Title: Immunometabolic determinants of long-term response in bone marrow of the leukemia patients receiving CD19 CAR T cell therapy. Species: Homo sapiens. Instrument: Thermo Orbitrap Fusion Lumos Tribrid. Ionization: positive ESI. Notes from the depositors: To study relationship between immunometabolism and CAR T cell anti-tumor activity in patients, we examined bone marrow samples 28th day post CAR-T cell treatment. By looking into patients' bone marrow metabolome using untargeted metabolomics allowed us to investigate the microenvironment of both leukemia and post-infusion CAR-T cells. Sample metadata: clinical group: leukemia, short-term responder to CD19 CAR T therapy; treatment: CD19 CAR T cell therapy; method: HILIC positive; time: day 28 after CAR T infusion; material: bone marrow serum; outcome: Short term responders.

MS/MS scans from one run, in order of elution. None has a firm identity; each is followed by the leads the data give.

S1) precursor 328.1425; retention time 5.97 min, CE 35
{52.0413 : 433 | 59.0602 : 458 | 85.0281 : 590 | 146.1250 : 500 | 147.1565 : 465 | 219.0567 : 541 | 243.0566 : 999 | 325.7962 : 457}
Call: The ion is C12H26NO7S+. A better scan would help confirm this. Some main peaks are unassigned, so the spectrum may be mixed.

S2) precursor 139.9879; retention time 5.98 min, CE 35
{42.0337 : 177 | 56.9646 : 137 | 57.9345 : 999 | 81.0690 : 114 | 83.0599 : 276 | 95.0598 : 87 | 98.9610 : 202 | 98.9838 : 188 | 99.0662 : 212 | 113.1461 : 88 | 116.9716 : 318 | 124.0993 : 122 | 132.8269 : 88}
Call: Likely inorganic or metal-containing ion. Confidence 0.80. The spectrum may be mixed.

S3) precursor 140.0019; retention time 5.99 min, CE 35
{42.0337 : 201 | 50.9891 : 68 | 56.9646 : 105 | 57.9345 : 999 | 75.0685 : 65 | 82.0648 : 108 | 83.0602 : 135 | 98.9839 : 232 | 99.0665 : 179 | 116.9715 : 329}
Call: Likely inorganic or metal-containing ion. A better scan would help confirm this. Confidence 0.78.

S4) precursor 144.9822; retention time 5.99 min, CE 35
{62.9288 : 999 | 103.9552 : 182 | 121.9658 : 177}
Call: Likely inorganic or metal-containing ion. Confidence 0.80.

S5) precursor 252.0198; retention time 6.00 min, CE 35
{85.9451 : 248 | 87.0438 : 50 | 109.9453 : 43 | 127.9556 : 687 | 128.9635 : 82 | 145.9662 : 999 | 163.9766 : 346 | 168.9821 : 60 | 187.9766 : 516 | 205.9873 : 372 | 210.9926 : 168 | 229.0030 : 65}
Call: Likely inorganic or metal-containing ion. Confidence 0.80.

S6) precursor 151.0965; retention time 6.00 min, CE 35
{42.0337 : 70 | 45.0333 : 999 "C2H5O+" | 89.0594 : 70 "C4H9O2+ (C2H6O2 lost)" | 108.0804 : 51}
Call: The ion is C6H15O4+. A better scan would help confirm this. Confidence 0.97.
Candidates for C6H14O4 [M+H]+, with the chance of each: Triethylene glycol, OCCOCCOCCO, p=0.36; 2,4-dimethoxybutane-1,3-diol, COCC(O)C(CO)OC, p=0.07; 1-methoxypentane-2,3,4-triol, COCC(O)C(O)C(C)O, p=0.03; not listed, p=0.54

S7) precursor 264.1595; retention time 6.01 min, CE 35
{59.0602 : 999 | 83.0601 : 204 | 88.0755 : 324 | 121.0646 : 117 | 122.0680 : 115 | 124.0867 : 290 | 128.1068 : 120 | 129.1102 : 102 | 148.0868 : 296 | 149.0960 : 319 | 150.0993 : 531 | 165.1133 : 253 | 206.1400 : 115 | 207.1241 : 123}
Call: Ion formula probably C15H22NO3+. Some main peaks are unassigned, so the spectrum may be mixed.

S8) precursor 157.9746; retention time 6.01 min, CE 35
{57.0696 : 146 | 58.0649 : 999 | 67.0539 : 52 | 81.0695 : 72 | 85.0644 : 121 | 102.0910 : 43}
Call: No confident formula. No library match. The spectrum may be mixed.

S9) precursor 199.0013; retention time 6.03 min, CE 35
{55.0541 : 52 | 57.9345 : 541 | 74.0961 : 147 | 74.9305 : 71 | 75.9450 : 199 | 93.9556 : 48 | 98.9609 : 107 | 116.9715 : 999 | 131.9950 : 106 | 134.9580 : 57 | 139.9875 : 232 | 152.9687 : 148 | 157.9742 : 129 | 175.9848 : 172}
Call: Likely inorganic or metal-containing ion. Confidence 0.80.

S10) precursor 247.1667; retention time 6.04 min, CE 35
{124.0865 : 999 "C6H10N3+"}
Call: Ion formula probably C12H19N6+. Confidence 0.74.

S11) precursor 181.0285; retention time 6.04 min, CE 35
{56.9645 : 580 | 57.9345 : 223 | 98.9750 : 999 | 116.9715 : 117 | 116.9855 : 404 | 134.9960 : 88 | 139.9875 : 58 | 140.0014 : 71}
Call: Likely inorganic or metal-containing ion. Confidence 0.80.

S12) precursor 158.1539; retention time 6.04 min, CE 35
{41.0384 : 50 "C3H5+" | 57.0696 : 180 "C4H9+" | 58.0649 : 999 "C3H8N+" | 67.0540 : 48 "C5H7+ (C4H13NO lost)" | 81.0695 : 70 "C6H9+ (C3H11NO lost)" | 85.0645 : 126 "C5H9O+ (C4H11N lost)" | 102.0910 : 45 "C5H12NO+ (C4H8 lost)" | 158.1534 : 332 "precursor"}
Call: Likely 2,2,6,6-Tetramethyl-4-piperidinol, CC1(C)CC(O)CC(C)(C)N1 (C9H19NO, [M+H]+). Confidence 0.74.
Candidates for C9H19NO [M+H]+, with the chance of each: 2,2,6,6-Tetramethyl-4-piperidinol, CC1(C)CC(O)CC(C)(C)N1, p=0.74; not listed, p=0.26

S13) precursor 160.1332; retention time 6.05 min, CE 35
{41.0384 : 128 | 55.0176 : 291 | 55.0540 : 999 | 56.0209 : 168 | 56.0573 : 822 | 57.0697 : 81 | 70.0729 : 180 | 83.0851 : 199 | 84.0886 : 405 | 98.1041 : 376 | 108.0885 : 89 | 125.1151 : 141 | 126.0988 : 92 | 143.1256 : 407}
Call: The ion is C8H18NO2+. Some main peaks are unassigned, so the spectrum may be mixed.

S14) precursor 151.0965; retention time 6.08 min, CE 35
{42.0337 : 68 | 45.0333 : 999 "C2H5O+" | 89.0593 : 72 "C4H9O2+ (piece *CCOCCO)"}
Call: Likely Triethylene glycol, OCCOCCOCCO (C6H14O4, [M+H]+). Likely class: Organooxygen compounds. Confidence 0.77.
Candidates for C6H14O4 [M+H]+, with the chance of each: Triethylene glycol, OCCOCCOCCO, p=0.77; not listed, p=0.23

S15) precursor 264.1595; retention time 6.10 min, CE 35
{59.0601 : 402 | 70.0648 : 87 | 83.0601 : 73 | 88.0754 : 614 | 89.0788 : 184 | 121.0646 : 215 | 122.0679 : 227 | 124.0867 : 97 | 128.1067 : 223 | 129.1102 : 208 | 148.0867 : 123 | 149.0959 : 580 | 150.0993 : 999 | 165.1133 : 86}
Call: Ion C15H22NO3+, likely [M+H]+ of C15H21NO3; structure open. Some main peaks are unassigned, so the spectrum may be mixed.

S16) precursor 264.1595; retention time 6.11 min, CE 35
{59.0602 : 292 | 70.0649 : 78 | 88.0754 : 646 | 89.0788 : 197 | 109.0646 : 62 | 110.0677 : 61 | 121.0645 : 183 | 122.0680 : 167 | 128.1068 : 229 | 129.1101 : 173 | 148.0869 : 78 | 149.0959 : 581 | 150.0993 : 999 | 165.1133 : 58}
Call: Ion C15H22NO3+, likely [M+H]+ of C15H21NO3; structure open. Some main peaks are unassigned, so the spectrum may be mixed.

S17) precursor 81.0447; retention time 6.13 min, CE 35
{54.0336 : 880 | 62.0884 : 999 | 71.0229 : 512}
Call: Ion formula probably C4H5N2+.

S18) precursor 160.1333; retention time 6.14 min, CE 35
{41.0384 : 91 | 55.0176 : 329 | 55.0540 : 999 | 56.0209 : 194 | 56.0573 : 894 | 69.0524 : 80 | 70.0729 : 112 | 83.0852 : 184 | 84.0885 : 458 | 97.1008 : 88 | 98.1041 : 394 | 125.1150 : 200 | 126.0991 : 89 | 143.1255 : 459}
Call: The ion is C8H18NO2+. Some main peaks are unassigned, so the spectrum may be mixed.

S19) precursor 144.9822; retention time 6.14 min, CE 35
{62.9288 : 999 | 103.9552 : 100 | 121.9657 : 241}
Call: Likely inorganic or metal-containing ion. Confidence 0.80.

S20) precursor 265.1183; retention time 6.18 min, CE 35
{83.0600 : 94 "C4H7N2+" | 84.0440 : 667 "C4H6NO+" | 88.0753 : 565 "C4H10NO+" | 89.0787 : 181 | 91.0539 : 473 "C7H7+ benzyl/tropylium" | 121.0644 : 246 "C8H9O+ (piece *C(=O)Cc1ccccc1)" | 122.0678 : 212 | 128.1066 : 297 "C7H14NO+" | 129.0654 : 123 "C5H9N2O2+" | 129.1098 : 231 | 130.0494 : 956 "C5H8NO3+ (piece *C(CCC(N)=O)C(=O)O)" | 136.0753 : 150 "C8H10NO+ (piece *NC(=O)Cc1ccccc1)" | 149.0957 : 525 "C10H13O+" | 150.0990 : 999}
Call: Likely Phenylacetylglutamine, NC(=O)CCC(NC(=O)Cc1ccccc1)C(=O)O (C13H16N2O4, [M+H]+). Likely class: Carboxylic acids and derivatives. Confidence 0.84. The spectrum may be mixed.
Candidates for C13H16N2O4 [M+H]+, with the chance of each: Phenylacetylglutamine, NC(=O)CCC(NC(=O)Cc1ccccc1)C(=O)O, p=0.84; not listed, p=0.16

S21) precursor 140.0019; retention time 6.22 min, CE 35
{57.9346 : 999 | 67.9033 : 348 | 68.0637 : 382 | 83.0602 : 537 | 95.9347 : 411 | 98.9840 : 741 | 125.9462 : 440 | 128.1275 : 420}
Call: Likely inorganic or metal-containing ion. Confidence 0.65.

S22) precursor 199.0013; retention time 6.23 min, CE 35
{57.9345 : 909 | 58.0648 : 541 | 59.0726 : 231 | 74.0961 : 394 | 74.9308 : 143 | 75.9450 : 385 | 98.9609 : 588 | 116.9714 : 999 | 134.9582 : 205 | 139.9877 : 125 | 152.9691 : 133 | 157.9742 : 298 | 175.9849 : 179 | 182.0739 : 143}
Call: Likely inorganic or metal-containing ion. Confidence 0.80.

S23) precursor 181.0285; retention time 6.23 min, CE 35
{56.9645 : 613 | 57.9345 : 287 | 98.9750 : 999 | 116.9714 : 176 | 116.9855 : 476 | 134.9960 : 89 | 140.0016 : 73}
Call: Likely inorganic or metal-containing ion. Confidence 0.80.

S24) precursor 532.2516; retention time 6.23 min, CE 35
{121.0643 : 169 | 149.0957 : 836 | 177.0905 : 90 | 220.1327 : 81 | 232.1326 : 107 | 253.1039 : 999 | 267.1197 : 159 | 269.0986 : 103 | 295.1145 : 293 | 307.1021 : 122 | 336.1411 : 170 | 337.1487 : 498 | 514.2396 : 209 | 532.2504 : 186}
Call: Mass differences fit H2O to 514.2396. Tentative formulas, best first: C26H39NNaO9+ 0.81. The first would be C26H39NO9 as [M+Na]+. Under C26H39NNaO9+: assigned ions: 514.2396 C26H37NNaO8+, 337.1487 C14H25O9+, 336.1411 C15H23NNaO6+, 307.1021 C12H19O9+, 295.1145 C13H20NaO6+, 269.0986 C11H18NaO6+, 267.1197 C12H20NaO5+, 253.1039 C11H18NaO5+, 232.1326 C14H18NO2+, 220.1327 C13H18NO2+, 177.0905 C11H13O2+, 149.0957 C10H13O+, 121.0643 C8H9O+. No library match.

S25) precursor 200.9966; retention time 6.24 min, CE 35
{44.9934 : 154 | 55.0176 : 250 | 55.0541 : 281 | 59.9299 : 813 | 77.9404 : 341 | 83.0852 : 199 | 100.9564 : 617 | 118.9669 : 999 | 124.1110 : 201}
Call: Likely inorganic or metal-containing ion. Confidence 0.80.

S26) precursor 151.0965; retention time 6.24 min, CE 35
{42.0337 : 52 | 45.0333 : 999 "C2H5O+" | 89.0593 : 101 "C4H9O2+ (piece *CCOCCO)"}
Call: Likely Triethylene glycol, OCCOCCOCCO (C6H14O4, [M+H]+). Likely class: Organooxygen compounds. Confidence 0.77.
Candidates for C6H14O4 [M+H]+, with the chance of each: Triethylene glycol, OCCOCCOCCO, p=0.77; not listed, p=0.23

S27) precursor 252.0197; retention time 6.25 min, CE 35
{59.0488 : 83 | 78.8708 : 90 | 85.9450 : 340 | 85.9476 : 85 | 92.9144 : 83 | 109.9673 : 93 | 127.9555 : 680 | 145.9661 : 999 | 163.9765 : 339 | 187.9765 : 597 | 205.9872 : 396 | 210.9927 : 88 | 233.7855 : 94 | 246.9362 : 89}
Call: Likely inorganic or metal-containing ion. Confidence 0.80.

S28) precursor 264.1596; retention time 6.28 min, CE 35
{59.0602 : 335 | 84.0441 : 583 "C4H6NO+" | 88.0754 : 599 "C4H10NO+" | 89.0788 : 210 | 91.0540 : 398 "C7H7+" | 121.0646 : 185 "C8H9O+" | 122.0679 : 193 | 124.0867 : 107 | 128.1067 : 248 "C7H14NO+" | 129.1102 : 193 | 130.0496 : 819 "C5H8NO3+" | 136.0755 : 115 "C8H10NO+" | 149.0959 : 614 "C10H13O+" | 150.0993 : 999}
Call: The ion is C15H22NO3+. Confidence 0.99.

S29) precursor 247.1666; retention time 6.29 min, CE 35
{124.0865 : 999 "C6H10N3+" | 148.0865 : 43 "C8H10N3+ (C4H9N3 lost)"}
Call: Ion formula probably C12H19N6+. Confidence 0.74.
